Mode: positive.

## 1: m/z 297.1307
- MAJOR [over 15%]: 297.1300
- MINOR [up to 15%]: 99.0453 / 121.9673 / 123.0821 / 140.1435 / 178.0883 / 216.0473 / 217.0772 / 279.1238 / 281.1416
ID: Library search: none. No formula scored well. It comes off at 0.9 min.

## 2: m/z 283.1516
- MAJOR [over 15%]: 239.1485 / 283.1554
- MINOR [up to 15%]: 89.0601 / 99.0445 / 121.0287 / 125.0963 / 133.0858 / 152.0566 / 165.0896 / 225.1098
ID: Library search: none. No formula scored well. By mass alone: 99.0445 C5H7O2+, 89.0601 C4H9O2+. It comes off at 0.9 min.

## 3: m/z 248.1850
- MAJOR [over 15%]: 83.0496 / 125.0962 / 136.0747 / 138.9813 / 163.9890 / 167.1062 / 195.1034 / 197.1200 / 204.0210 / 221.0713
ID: C12H26NO4+; most likely C12H22O4 as [M+NH4]+. No structure assigned. Some main peaks are unassigned, so the spectrum may be mixed. It comes off at 1.0 min.

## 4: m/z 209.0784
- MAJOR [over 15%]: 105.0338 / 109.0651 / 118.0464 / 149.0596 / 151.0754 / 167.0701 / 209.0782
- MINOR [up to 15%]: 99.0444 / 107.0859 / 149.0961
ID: C9H14NaO4+; most likely C9H14O4 as [M+Na]+. No structure assigned. This scan alone may not settle the call. Estimated probability 0.81. It comes off at 1.0 min.
Annotated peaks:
  209.0782 C9H14NaO4+ (precursor)
  167.0701 C9H11O3+ (H3NaO lost)
  151.0754 C9H11O2+ (H3NaO2 lost)
  149.0596 C9H9O2+ (H5NaO2 lost)
  109.0651 C7H9O+ (C2H5NaO3 lost)
  107.0859 C8H11+ (CH3NaO4 lost)
  105.0338 C7H5O+ (C2H9NaO3 lost)
  99.0444 C5H7O2+ (C4H7NaO2 lost)

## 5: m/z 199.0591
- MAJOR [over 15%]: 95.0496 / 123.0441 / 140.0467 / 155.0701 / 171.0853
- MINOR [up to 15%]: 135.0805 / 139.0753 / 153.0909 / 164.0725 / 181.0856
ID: Tentatively Syringic acid, COc1cc(C(=O)O)cc(OC)c1O or a related isomer (C9H10O5, [M+H]+). Class: Benzene and substituted derivatives. Estimated probability 0.53. It comes off at 1.0 min.
Candidates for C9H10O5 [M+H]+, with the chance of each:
  Syringic acid, COc1cc(C(=O)O)cc(OC)c1O 33%
  3-Hydroxy-4,5-dimethoxybenzoic acid, COc1cc(C(=O)O)cc(O)c1OC 16%
  something else 51%
Annotated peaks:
  155.0701 C8H11O3+ (CO2 lost)
  140.0467 C7H8O3+•
  123.0441 C7H7O2+ (C2H4O3 lost)
  95.0496 C6H7O+ (C3H4O4 lost)

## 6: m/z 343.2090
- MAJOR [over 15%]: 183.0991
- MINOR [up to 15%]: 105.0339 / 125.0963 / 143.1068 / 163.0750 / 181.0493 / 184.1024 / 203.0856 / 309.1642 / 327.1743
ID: Tentative composition C16H32NaO6+. Estimated probability 0.85. It comes off at 1.0 min.
Annotated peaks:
  183.0991 C8H16NaO3+ (C8H16O3 lost)
  163.0750 C10H11O2+ (C6H21NaO4 lost)
  143.1068 C8H15O2+
  105.0339 C7H5O+

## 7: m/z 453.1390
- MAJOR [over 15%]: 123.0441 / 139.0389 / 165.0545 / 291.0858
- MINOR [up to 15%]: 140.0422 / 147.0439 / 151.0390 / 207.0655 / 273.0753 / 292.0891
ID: Tentatively Catechin 7-O-glucopyranoside, OCC1OC(Oc2cc(O)c3c(c2)OC(c2ccc(O)c(O)c2)C(O)C3)C(O)C(O)C1O or a related isomer (C21H24O11, [M+H]+). Class: Flavonoids. Estimated probability 0.50. It comes off at 1.0 min.
Candidates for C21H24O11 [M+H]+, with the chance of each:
  Catechin 7-O-glucopyranoside, OCC1OC(Oc2cc(O)c3c(c2)OC(c2ccc(O)c(O)c2)C(O)C3)C(O)C(O)C1O 50%
  Catechin-5-O-glucoside, OCC1OC(Oc2cc(O)cc3c2CC(O)C(c2ccc(O)c(O)c2)O3)C(O)C(O)C1O 17%
  Catechin 4'-O-glucopyranoside, OCC1OC(Oc2ccc(C3Oc4cc(O)cc(O)c4CC3O)cc2O)C(O)C(O)C1O 7%
  Catechin 3'-glucoside, OCC1OC(Oc2cc(C3Oc4cc(O)cc(O)c4CC3O)ccc2O)C(O)C(O)C1O 5%
  something else 21%
Annotated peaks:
  291.0858 C15H15O6+ (C6H10O5 lost)
  207.0655 C11H11O4+
  165.0545 C9H9O3+
  151.0390 C8H7O3+
  147.0439 C9H7O2+
  139.0389 C7H7O3+
  123.0441 C7H7O2+

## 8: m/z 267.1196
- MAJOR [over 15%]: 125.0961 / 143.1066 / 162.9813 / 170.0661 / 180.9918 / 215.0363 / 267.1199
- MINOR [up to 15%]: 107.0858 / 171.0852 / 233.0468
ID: Tentative composition C12H20NaO5+. This scan alone may not settle the call. It comes off at 1.0 min.

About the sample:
Listed for the study as a whole: Homo sapiens, environmental samples
MS platform: Orbitrap (Q-Exactive)
Preparation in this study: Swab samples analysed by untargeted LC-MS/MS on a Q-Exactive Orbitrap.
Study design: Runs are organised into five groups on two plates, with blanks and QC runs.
Sample: material: swab
